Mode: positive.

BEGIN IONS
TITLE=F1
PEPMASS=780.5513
184.0735 100
780.5510 24 precursor
146.9821 17 C2H5NaO4P+
721.4796 17 C39H71NaO8P+ loss of C3H9N
597.4869 15
598.4907 7
575.5048 6 C37H67O4+
722.4838 5
185.0773 4
723.4838 3
END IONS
Best ion formula, uncertain: C42H80NNaO8P+. Confidence 0.62. Elutes at 11.2 min.

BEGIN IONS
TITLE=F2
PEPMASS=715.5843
715.5848 100 precursor
577.5177 49
578.5202 20
411.3443 13 C23H48NaO4+
712.4300 10
433.3212 7
549.4798 7
412.3543 6
265.2521 5 C18H33O+
599.5012 5 C37H68NaO4+
END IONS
Ion C43H80NaO6+, likely [M+Na]+ of C43H80O6; structure open. Class: Glycerolipids. Confidence 0.81. Elutes at 12.1 min.

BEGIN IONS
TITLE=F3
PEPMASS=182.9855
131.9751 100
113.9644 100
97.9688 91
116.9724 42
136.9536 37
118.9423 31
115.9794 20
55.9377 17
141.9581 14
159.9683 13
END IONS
Reads as inorganic or metal-containing ion. Confidence 0.80. Elutes at 13.4 min.

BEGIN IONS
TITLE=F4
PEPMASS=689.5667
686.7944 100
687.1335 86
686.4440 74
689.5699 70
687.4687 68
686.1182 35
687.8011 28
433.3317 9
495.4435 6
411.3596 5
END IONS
Best ion formula, uncertain: C41H78NaO6+. Some main peaks are unassigned, so the spectrum may be mixed. Elutes at 11.9 min.

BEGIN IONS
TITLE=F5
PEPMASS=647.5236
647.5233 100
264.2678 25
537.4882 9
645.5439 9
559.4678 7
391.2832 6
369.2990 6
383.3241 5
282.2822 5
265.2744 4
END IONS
The ion is C38H72NaO6+. A better scan would help confirm this. Elutes at 11.5 min.

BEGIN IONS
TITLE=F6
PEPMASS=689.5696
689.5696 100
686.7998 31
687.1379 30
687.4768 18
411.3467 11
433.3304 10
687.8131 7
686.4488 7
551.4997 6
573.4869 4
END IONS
Best ion formula, uncertain: C41H78NaO6+. Elutes at 12.1 min.

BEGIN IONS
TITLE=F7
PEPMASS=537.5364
282.2801 100 C18H36NO+
283.2834 21
299.3065 21 C18H39N2O+
281.2958 17 C18H37N2+
300.3082 4
537.5349 3 precursor
284.2860 2
END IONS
Tentatively N-[2-(hexadecanoylamino)ethyl]hexadecanamide, CCCCCCCCCCCCCCCC(=O)NCCNC(=O)CCCCCCCCCCCCCCC or a related isomer (C34H68N2O2, [M+H]+). Class: Fatty Acyls. Confidence 0.68. Elutes at 12.0 min.
Structure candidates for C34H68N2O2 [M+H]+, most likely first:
- N-[2-(hexadecanoylamino)ethyl]hexadecanamide, CCCCCCCCCCCCCCCC(=O)NCCNC(=O)CCCCCCCCCCCCCCC, p=68%
- none of these, p=32%

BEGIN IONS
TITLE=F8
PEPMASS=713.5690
713.5684 100 precursor
711.4257 17
409.3330 17 C25H45O4+
411.3443 8 C23H48NaO4+
625.5160 6 C39H70NaO4+ loss of C4H8O2
431.3212 6
431.2955 5
605.5474 5 C37H74NaO4+
577.5224 5 C37H69O4+
END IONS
The ion is C43H78NaO6+. Class: Glycerolipids. Confidence 0.95. Elutes at 12.8 min.

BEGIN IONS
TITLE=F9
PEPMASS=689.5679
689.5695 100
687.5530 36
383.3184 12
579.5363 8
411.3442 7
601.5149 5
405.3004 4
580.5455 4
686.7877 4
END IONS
The ion is C41H78NaO6+. Elutes at 12.5 min.

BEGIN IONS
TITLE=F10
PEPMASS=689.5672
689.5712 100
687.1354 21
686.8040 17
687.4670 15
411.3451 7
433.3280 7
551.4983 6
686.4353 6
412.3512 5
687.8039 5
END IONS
Best ion formula, uncertain: C41H78NaO6+. Elutes at 12.1 min.

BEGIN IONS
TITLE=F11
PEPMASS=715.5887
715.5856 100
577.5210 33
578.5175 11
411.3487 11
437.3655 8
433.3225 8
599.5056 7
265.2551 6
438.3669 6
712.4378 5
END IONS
Best ion formula, uncertain: C43H80NaO6+. A better scan would help confirm this. Elutes at 12.2 min.

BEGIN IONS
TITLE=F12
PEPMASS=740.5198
603.5356 100 C39H71O4+
164.0088 31
740.5208 23 precursor
604.5422 22
599.5068 17 C39H67O4+
577.5149 16
120.9670 15
697.4778 14
265.2526 9 C18H33O+
578.5229 7
END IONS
Best ion formula, uncertain: C41H75NO8P+. A better scan would help confirm this. Confidence 0.60. Elutes at 11.2 min.

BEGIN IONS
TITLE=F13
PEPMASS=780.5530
184.0741 100
780.5534 36 precursor
146.9821 28 C2H5NaO4P+
597.4866 21
721.4805 18 C39H71NaO8P+ loss of C3H9N
575.5066 12
722.4839 10 C39H72NaO8P+•
598.4894 9
576.5041 7
723.4866 5
END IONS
Best ion formula, uncertain: C42H80NNaO8P+. Class: Glycerophospholipids. Confidence 0.62. Elutes at 11.7 min.

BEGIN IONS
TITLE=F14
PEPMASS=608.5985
236.2378 100 C16H30N+
264.2698 27 C18H34N+
254.2489 21 C16H32NO+
237.2423 19
250.2528 14 C17H32N+
224.2376 12 C15H30N+
282.2789 10 C18H36NO+
590.5883 9 C39H76NO2+ loss of H2O
265.2730 8
252.2692 5 C17H34N+
END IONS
A weak lead: Cer 39:1;O2, C39H77NO3, [M+H]+. Confidence 0.65. Elutes at 10.9 min.

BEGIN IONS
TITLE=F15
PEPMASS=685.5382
685.5374 100 precursor
683.4476 10
575.5029 7
403.2775 7
381.2996 5
409.3334 4 C25H45O4+
383.3137 3 C21H44NaO4+
407.3151 3
597.5002 3
431.3132 3 C25H44NaO4+
END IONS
Best ion formula, uncertain: C41H74NaO6+. Class: Glycerolipids. A better scan would help confirm this. Confidence 0.78. Elutes at 10.9 min.

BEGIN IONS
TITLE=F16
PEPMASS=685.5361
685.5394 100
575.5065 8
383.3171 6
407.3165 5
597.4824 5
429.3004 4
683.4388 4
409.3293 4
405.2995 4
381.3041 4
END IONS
Best ion formula, uncertain: C41H74NaO6+. A better scan would help confirm this. Elutes at 11.0 min.

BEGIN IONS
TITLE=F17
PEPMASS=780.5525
184.0738 100
780.5522 58 precursor
146.9821 47 C2H5NaO4P+
721.4786 37 C39H71NaO8P+ loss of C3H9N
597.4860 36
722.4821 17
598.4893 15
575.5052 15 C37H67O4+
723.4905 10
599.4993 7 C37H68NaO4+
END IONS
Best ion formula, uncertain: C42H80NNaO8P+. Confidence 0.62. Elutes at 13.1 min.

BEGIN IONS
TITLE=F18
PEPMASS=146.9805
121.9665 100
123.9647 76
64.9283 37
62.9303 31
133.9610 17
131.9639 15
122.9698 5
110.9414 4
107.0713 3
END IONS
Reads as inorganic or metal-containing ion. Confidence 0.80. Elutes at 13.1 min.

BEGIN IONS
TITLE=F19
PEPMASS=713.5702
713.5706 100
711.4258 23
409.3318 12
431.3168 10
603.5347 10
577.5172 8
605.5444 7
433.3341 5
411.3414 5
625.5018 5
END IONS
Best ion formula, uncertain: C43H78NaO6+. A better scan would help confirm this. Elutes at 12.8 min.

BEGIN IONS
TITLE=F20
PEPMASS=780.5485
184.0734 100
780.5579 46 precursor
597.4873 37
721.4745 35
146.9812 29 C2H5NaO4P+
575.5003 15 C35H68NaO4+
722.4789 14
598.4916 13
713.5674 9
576.5117 9
END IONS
Best ion formula, uncertain: C42H80NNaO8P+. Class: Glycerophospholipids. Confidence 0.62. Elutes at 13.0 min.

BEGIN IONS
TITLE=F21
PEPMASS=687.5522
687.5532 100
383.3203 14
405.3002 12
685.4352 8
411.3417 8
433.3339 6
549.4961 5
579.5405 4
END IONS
The ion is C41H76NaO6+. A better scan would help confirm this. Elutes at 12.4 min.

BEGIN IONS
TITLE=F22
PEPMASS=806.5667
184.0737 100 C5H15NO4P+
806.5630 22 precursor
146.9815 16
747.4904 13
623.4977 13
748.4980 8
624.5011 7 C40H66NO4+
185.0781 7
86.0969 3
601.5176 3
END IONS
Ion C46H81NO8P+, likely [M+H]+ of C46H80NO8P; structure open. Confidence 0.90. Elutes at 11.0 min.

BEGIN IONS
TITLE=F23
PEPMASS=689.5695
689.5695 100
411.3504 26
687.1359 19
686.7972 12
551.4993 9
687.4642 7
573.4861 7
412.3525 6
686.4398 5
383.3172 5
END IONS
Best ion formula, uncertain: C41H78NaO6+. Elutes at 12.2 min.

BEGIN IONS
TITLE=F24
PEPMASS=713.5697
713.5674 100 precursor
711.4315 19
409.3337 9
577.5212 9 C37H69O4+
433.3300 6
603.5347 5
431.3141 5 C25H44NaO4+
411.3452 5 C23H48NaO4+
625.5167 5 C39H70NaO4+ loss of C4H8O2
626.5144 5
END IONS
The ion is C43H78NaO6+. Class: Glycerolipids. Confidence 0.95. Elutes at 12.7 min.

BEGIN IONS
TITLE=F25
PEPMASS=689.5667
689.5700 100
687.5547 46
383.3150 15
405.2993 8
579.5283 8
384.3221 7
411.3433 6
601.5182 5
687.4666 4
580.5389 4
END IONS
The ion is C41H78NaO6+. Elutes at 12.4 min.

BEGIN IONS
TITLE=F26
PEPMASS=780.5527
184.0736 100
146.9819 50 C2H5NaO4P+
780.5540 49 precursor
597.4860 33
721.4782 31 C39H71NaO8P+ loss of C3H9N
722.4802 16
575.4995 14 C35H68NaO4+
598.4885 12
723.4847 11 C38H71NNaO8P+•
577.5157 7 C35H70NaO4+
END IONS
Best ion formula, uncertain: C42H80NNaO8P+. Confidence 0.62. Elutes at 13.0 min.

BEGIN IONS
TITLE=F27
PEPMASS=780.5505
184.0735 100
146.9819 39 C2H5NaO4P+
780.5487 29 precursor
721.4754 27 C39H71NaO8P+ loss of C3H9N
597.4853 21
575.5012 10 C35H68NaO4+
722.4833 8
716.5850 7
715.5826 7
637.5543 6
END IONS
Best ion formula, uncertain: C42H80NNaO8P+. Class: Glycerophospholipids. Confidence 0.62. Elutes at 12.1 min.

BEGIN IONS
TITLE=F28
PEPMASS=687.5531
687.5538 100 precursor
383.3154 25
411.3486 15 C25H47O4+
549.4954 13
579.5360 12 C37H71O4+
405.2985 11 C23H42NaO4+
433.3272 10
685.4371 8
437.3637 7 C27H49O4+
239.2419 7
END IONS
Ion C41H76NaO6+, likely [M+Na]+ of C41H76O6; structure open. Class: Glycerolipids. A better scan would help confirm this. Confidence 0.87. Elutes at 12.4 min.

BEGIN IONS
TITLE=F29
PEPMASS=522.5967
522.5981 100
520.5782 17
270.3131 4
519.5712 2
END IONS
The ion is C36H76N+. A better scan would help confirm this. Elutes at 11.3 min.

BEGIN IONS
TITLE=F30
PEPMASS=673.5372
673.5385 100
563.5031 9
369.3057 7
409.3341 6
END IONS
Best ion formula, uncertain: C40H74NaO6+. A better scan would help confirm this. Elutes at 11.5 min.

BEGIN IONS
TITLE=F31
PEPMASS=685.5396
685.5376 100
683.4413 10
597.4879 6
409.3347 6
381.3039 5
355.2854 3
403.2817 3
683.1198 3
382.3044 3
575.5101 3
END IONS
Best ion formula, uncertain: C41H74NaO6+. Elutes at 10.9 min.

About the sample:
Source given for the study: food metagenome
Instrument: maXis
Material: Duck_cooked_NS_as_to_skin_eaten
Method: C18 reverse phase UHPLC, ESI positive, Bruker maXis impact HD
Extract: ethanol-water (19:1)
Setting: solid material, frozen
Study: GFOP - Food - Beverage - Data set 1
